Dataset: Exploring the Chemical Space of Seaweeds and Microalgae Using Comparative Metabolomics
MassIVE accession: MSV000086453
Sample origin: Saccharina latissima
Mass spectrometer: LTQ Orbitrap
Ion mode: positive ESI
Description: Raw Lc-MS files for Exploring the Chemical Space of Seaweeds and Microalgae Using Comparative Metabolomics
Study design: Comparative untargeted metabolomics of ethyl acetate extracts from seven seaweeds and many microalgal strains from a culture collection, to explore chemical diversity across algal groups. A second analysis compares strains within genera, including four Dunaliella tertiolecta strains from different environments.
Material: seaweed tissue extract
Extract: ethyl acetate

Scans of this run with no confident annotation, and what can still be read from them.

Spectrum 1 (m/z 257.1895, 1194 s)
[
239.1791=100 [C18H23+ (H2O lost)]
173.1322=18 [C13H17+ (C5H8O lost)]
213.1632=14 [C16H21+ (C2H4O lost)]
197.1329=11 [C15H17+ (C3H8O lost)]
183.1162=10 [C14H15+ (C4H10O lost)]
201.1275=9 [C14H17O+ (C4H8 lost)]
215.1428=9 [C15H19O+ (C3H6 lost)]
229.1973=6
130.9875=5
141.9977=5
157.1014=5 [C12H13+]
198.9379=5
78.8699=5
173.1085=5
174.2120=4
154.0181=4
192.7981=4
137.1361=4
]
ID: Tentative composition C18H25O+.

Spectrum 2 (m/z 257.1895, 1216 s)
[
239.1791=100 [C18H23+ (H2O lost)]
173.1322=25 [C13H17+ (C5H8O lost)]
213.1635=22 [C16H21+ (C2H4O lost)]
201.1272=14 [C14H17O+ (C4H8 lost)]
229.1940=12
171.1164=12 [C13H15+ (C5H10O lost)]
159.1162=11 [C12H15+ (C6H10O lost)]
211.1482=8 [C16H19+ (C2H6O lost)]
219.1934=7
169.1004=7 [C13H13+ (C5H12O lost)]
198.9494=7
243.0948=7
110.8684=7
112.0422=7
72.9186=6
100.8590=6
83.1009=6
]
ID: Tentative composition C18H25O+.

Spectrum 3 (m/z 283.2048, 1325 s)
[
265.1943=100 [C20H25+ (H2O lost)]
237.1632=14 [C18H21+ (C2H6O lost)]
239.1790=13 [C18H23+ (C2H4O lost)]
209.1319=12 [C16H17+ (C4H10O lost)]
223.1474=10 [C17H19+ (C3H8O lost)]
255.2102=8 [C19H27+ (CO lost)]
213.1270=8 [C15H17O+ (C5H10 lost)]
227.1425=8 [C16H19O+ (C4H8 lost)]
199.1114=7 [C14H15O+ (C6H12 lost)]
195.1166=6 [C15H15+ (C5H12O lost)]
199.1478=6 [C15H19+ (C5H8O lost)]
225.1632=5 [C17H21+ (C3H6O lost)]
241.1582=5 [C17H21O+ (C3H6 lost)]
181.1008=5 [C14H13+]
185.1322=4 [C14H17+ (C6H10O lost)]
183.1167=4 [C14H15+]
255.1738=4 [C18H23O+ (C2H4 lost)]
211.1477=4
]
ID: Tentative composition C20H27O+.

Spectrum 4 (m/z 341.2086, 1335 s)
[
323.1973=100 [C20H28NaO2+ (H2O lost)]
322.2480=24
324.2006=18
324.2315=10
241.1197=4
323.2505=4
322.1378=3
]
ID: Ion C20H30NaO3+, likely [M+Na]+ of C20H30O3; structure open.
Chance of each structure for C20H30O3 [M+Na]+: 0.09 CCCCCC(O)C=CC=CCC=CC=CC1CCCC(=O)O1 | 0.04 CCCCCC(O)C=CC=CC=C1OC1CC=CCCCC=O | 0.87 other

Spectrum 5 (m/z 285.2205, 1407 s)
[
267.2101=100 [C20H27+ (H2O lost)]
201.1271=21 [C14H17O+ (C6H12 lost)]
241.1946=17 [C18H25+ (C2H4O lost)]
183.1165=12 [C14H15+]
215.1426=10 [C15H19O+ (C5H10 lost)]
197.1323=10 [C15H17+ (C5H12O lost)]
211.1476=9 [C16H19+ (C4H10O lost)]
187.1114=9 [C13H15O+ (C7H14 lost)]
169.1010=8 [C13H13+]
171.1166=7 [C13H15+]
257.2256=6 [C19H29+ (CO lost)]
185.1320=5 [C14H17+]
229.1582=5 [C16H21O+ (C4H8 lost)]
157.1010=5 [C12H13+]
225.1633=5 [C17H21+ (C3H8O lost)]
201.1636=4 [C15H21+ (C5H8O lost)]
243.2107=4
187.1477=3
]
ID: Tentative composition C20H29O+.

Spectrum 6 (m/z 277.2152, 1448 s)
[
259.2051=100 [C18H27O+ (H2O lost)]
241.1946=64 [C18H25+ (2 H2O lost)]
149.1324=38 [C11H17+]
221.1531=33 [C14H21O2+ (C4H8 lost)]
135.1166=31 [C10H15+]
163.1480=29 [C12H19+]
207.1377=28 [C13H19O2+ (C5H10 lost)]
179.1427=25 [C12H19O+ (C6H10O lost)]
161.1325=25 [C12H17+]
235.1688=22 [C15H23O2+ (C3H6 lost)]
195.1376=16 [C12H19O2+ (C6H10 lost)]
217.1946=14 [C16H25+ (C2H4O2 lost)]
163.1113=12 [C11H15O+]
185.1322=12
121.1010=11 [C9H13+]
175.1477=11 [C13H19+]
171.1165=10
159.1165=9 [C12H15+]
]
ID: Tentatively the lipid FA 18:4 (C18H28O2, [M+H]+).

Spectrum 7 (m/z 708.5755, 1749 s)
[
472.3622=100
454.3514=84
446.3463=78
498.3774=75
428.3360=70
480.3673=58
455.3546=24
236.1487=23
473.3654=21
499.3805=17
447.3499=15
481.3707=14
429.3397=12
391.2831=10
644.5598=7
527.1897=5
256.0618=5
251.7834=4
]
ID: Tentative formulas, best first: C42H78NO7+ (score 0.24, explains 64%).

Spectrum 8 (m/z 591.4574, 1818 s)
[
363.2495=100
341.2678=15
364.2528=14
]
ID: Tentative formulas, best first: C31H63N2O8+ (score 0.10, explains 69%).

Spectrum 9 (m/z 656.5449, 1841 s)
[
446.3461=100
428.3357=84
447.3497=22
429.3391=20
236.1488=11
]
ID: Composition C38H74NO7+; not identified further.

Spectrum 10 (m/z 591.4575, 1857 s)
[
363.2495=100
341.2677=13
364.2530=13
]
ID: Tentative formulas, best first: C31H63N2O8+ (score 0.08, explains 46%).

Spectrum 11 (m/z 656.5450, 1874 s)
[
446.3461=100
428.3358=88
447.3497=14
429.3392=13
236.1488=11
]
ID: Composition C38H74NO7+; not identified further.

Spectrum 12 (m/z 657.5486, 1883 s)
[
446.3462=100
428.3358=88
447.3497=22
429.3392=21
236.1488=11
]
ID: Composition C38H74NO7+; not identified further. The selected precursor is its M+1 isotope peak.

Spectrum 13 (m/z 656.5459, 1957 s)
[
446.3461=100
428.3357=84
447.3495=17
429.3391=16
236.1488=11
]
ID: Composition C38H74NO7+; not identified further.

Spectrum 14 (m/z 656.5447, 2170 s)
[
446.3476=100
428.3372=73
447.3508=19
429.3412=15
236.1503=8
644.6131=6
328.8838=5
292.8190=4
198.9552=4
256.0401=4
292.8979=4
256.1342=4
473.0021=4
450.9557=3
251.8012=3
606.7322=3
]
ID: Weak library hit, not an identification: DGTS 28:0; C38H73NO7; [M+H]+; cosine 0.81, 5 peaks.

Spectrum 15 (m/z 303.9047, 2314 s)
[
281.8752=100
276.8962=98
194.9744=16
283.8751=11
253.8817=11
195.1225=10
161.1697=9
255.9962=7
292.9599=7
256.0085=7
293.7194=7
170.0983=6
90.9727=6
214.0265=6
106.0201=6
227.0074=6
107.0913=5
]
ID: Likely inorganic or metal-containing ion.
